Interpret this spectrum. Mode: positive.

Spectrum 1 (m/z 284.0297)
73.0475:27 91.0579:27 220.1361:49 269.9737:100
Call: Likely inorganic or metal-containing ion. This scan alone may not settle the call. Estimated probability 0.74. Eluted at 945 s.

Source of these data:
Source given for the study: environmental samples
Instrument: Q Exactive
Method: LC-MS/MS positive mode, Q Exactive
Setting: CTD cast seawater
Material: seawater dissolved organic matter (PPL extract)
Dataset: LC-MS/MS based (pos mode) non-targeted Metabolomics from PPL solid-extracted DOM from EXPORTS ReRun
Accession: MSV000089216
